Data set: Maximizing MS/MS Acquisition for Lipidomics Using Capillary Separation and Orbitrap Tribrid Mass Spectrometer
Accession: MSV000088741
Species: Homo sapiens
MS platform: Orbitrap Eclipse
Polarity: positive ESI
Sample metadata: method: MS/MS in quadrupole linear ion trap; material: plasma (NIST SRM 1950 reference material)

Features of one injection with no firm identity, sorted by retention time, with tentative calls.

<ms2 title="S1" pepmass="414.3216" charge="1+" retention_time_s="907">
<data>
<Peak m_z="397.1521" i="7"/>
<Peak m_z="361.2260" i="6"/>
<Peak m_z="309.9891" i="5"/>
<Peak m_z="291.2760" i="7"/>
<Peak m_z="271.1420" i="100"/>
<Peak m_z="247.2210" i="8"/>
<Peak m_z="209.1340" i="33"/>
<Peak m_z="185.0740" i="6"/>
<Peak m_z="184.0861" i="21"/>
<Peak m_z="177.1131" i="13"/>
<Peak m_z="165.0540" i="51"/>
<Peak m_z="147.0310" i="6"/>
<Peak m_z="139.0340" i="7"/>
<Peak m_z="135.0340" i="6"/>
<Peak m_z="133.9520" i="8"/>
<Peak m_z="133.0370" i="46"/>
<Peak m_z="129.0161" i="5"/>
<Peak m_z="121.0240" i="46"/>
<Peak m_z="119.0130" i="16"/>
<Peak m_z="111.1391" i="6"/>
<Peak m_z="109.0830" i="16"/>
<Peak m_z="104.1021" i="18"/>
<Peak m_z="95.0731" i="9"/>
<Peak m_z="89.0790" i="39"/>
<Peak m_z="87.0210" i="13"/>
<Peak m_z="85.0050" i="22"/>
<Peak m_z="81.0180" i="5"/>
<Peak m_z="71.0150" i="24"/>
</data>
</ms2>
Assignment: The ion is C23H44NO5+. This scan alone may not settle the call.

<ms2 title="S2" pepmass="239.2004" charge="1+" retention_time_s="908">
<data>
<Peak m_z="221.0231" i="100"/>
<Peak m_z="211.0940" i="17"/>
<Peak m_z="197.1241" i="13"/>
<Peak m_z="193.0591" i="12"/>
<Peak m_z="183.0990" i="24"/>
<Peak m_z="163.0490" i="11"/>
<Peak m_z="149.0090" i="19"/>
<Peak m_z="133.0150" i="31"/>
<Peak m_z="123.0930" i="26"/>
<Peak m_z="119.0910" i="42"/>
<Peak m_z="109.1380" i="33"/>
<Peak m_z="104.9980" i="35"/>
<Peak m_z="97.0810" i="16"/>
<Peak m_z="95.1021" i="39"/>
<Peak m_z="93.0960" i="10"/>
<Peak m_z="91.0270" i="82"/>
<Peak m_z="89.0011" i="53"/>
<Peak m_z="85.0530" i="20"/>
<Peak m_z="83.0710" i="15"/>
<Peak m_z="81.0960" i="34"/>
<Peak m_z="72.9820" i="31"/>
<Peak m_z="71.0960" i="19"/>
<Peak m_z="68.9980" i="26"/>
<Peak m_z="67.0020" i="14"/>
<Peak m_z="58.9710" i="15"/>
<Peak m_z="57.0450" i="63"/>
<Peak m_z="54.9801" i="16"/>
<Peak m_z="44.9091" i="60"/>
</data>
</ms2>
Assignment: Tentative composition C15H27O2+. Much of the strong signal is not assigned to this ion.

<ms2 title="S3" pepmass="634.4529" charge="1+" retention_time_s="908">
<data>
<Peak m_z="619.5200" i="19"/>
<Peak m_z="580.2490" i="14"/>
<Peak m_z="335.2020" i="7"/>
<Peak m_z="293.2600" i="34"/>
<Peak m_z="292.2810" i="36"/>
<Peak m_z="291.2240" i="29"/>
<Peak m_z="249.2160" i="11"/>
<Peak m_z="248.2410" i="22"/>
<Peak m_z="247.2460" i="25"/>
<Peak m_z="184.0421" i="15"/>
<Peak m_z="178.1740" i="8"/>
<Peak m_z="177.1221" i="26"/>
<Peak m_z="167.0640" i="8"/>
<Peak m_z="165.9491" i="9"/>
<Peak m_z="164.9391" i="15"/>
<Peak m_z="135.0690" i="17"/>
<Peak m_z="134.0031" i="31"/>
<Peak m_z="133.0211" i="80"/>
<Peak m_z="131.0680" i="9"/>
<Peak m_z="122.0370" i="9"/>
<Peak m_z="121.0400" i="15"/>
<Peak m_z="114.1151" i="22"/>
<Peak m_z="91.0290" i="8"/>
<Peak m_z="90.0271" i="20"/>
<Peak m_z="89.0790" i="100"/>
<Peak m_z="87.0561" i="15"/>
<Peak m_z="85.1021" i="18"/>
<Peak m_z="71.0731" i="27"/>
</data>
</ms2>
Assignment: The ion is C33H64NO10+. This scan alone may not settle the call. Much of the strong signal is not assigned to this ion.
